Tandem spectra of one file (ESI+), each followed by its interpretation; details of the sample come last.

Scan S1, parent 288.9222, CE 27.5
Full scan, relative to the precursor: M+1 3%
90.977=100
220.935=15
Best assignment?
Reads as inorganic or metal-containing ion. A better scan would help confirm this. RT = 57 s

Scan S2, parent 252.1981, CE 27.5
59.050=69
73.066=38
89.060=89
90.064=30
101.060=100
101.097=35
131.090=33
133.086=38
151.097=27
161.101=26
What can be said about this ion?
Tentative composition C15H26NO2+. The spectrum may be mixed. RT = 56 s.
Peak formulas, by exact mass: m/z 101.097 C6H13O+; m/z 101.060 C5H9O2+; m/z 73.066 C4H9O+; m/z 59.050 C3H7O+

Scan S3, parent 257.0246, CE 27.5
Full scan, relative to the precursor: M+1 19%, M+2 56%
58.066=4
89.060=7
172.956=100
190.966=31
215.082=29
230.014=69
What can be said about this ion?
Precursor loses HCN to 230.014. RT = 57 s

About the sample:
Instrument: Thermo Q Exactive Orbitrap
This injection: method: hexane phase; reversed phase C18; positive mode; run type: blank
Data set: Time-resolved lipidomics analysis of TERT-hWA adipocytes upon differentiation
